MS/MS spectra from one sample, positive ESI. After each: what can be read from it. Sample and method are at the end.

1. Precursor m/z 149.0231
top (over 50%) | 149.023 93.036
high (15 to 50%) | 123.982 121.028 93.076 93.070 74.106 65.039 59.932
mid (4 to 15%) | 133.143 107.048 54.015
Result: The ion is C8H5O3+. Much of the strong signal is not assigned to this ion. tR 13.8 min.

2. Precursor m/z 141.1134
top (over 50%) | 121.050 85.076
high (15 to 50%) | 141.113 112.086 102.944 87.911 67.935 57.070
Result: The ion is C6H13N4+. tR 14.4 min.

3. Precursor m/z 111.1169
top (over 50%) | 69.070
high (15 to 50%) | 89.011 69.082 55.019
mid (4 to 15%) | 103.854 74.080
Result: Best ion formula, uncertain: C8H15+. tR 14.4 min.

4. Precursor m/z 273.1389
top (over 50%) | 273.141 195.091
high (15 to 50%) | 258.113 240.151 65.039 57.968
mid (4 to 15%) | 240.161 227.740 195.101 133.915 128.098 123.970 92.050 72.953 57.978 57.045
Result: Neutral losses: C6H6 to 195.091. No formula scored well. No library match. tR 14.3 min.

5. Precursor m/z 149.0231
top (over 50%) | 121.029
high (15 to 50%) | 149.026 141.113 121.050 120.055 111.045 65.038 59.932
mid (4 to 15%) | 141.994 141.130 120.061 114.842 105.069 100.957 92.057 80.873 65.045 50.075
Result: The ion is C8H5O3+. Much of the strong signal is not assigned to this ion. tR 14.4 min.

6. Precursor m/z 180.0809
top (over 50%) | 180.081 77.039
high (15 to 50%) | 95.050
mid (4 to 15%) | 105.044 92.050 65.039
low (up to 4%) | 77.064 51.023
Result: No formula scored well. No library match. tR 14.0 min.

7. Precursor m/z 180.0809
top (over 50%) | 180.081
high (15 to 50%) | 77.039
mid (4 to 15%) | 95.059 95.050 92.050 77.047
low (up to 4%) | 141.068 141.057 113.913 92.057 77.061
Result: No formula scored well. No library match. tR 14.1 min.

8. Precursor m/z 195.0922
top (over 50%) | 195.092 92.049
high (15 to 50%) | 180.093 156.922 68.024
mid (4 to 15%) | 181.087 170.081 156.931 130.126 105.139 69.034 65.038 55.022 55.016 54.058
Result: Best ion formula, uncertain: C13H11N2+. This scan alone may not settle the call. tR 14.2 min.

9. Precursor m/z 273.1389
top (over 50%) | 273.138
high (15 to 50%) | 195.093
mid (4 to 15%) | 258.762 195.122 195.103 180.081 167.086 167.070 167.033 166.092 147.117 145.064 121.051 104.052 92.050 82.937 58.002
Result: The ion is C19H17N2+. This scan alone may not settle the call. tR 14.2 min.

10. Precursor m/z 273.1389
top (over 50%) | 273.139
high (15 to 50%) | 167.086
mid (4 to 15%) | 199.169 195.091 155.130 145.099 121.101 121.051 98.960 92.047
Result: The ion is C19H17N2+. This scan alone may not settle the call. tR 14.2 min.

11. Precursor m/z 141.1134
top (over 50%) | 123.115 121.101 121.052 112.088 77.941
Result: Ion C6H13N4+, likely [M+H]+ of C6H12N4; structure open. Much of the strong signal is not assigned to this ion. tR 14.4 min.

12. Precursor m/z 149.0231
top (over 50%) | 121.029 [C7H5O2+ loss of CO]
high (15 to 50%) | 149.022 [C8H5O3+ (precursor)] 107.937 105.035 93.035
mid (4 to 15%) | 136.978 93.117 93.048 71.015 71.009
Result: The ion is C8H5O3+. This scan alone may not settle the call. tR 13.9 min.

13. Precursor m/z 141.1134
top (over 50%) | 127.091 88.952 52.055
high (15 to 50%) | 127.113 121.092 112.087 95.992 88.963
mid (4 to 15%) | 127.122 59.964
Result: Best ion formula, uncertain: C6H13N4+. Much of the strong signal is not assigned to this ion. tR 14.3 min.

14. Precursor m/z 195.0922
top (over 50%) | 195.092 [C13H11N2+ (precursor)]
high (15 to 50%) | 92.050 [C6H6N+] 65.037
mid (4 to 15%) | 169.075 [C11H9N2+ loss of C2H2] 167.146 101.070 91.897
low (up to 4%) | 167.087 143.078 137.838 92.070
Result: Best ion formula, uncertain: C13H11N2+. tR 14.1 min.

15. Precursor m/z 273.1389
top (over 50%) | 273.138 [C19H17N2+ (precursor)]
high (15 to 50%) | 195.090 [C13H11N2+ loss of C6H6] 92.050 [C6H6N+ (*Nc1ccccc1)]
mid (4 to 15%) | 265.150 224.886 224.875 198.917 196.094 195.104 [C14H13N+•] 182.099 180.081 [C13H10N+ (*N=C(c1ccccc1)c1ccccc1)] 169.098 140.106 121.051 118.085 65.038 [C5H5+]
Result: [M+H]+ of C19H16N2, probably N-(benzhydrylideneamino)aniline, c1ccc(NN=C(c2ccccc2)c2ccccc2)cc1. tR 14.2 min.
Chance of each structure for C19H16N2 [M+H]+: N-(benzhydrylideneamino)aniline, c1ccc(NN=C(c2ccccc2)c2ccccc2)cc1 (72%); none of these (28%)

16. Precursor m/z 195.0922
top (over 50%) | 195.092 [C13H11N2+ (precursor)]
high (15 to 50%) | 92.049 [C6H6N+]
mid (4 to 15%) | 166.077 92.060 65.039 [C5H5+]
low (up to 4%) | 182.095 175.130 152.870 65.049
Result: Best ion formula, uncertain: C13H11N2+. This scan alone may not settle the call. tR 14.1 min.

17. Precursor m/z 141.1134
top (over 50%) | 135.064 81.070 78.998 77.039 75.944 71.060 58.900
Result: The ion is C6H13N4+. Much of the strong signal is not assigned to this ion. tR 13.9 min.

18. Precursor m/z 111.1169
top (over 50%) | 69.069 [C5H9+ loss of C3H6] 55.055 [C4H7+ loss of C4H8]
high (15 to 50%) | 92.049 69.078 55.063
mid (4 to 15%) | 83.974 80.060 69.099 67.048 58.061
Result: The ion is C8H15+. This scan alone may not settle the call. tR 14.1 min.

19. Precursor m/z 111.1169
top (over 50%) | 69.070 [C5H9+ loss of C3H6] 55.055 [C4H7+ loss of C4H8]
mid (4 to 15%) | 107.901 107.891 99.897 99.890 79.038 69.079 64.096 56.961 55.077 55.069 55.026 55.018 53.038 [C4H5+ loss of C4H10]
Result: The ion is C8H15+. This scan alone may not settle the call. tR 14.2 min.

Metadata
Source: Bacillus subtilis
Instrument: 6545 Q-TOF LC/MS
Preparation in this study: Culture extracts analysed by LC-MS/MS on an Agilent 6545 Q-TOF.
Strain: NCIB 3610
Project: Bacillus subtilis 3610 TTC induction preliminary results v1
Tags: Bacillus, Tetrazolium salt, Antagonism, Antimicrobial induction
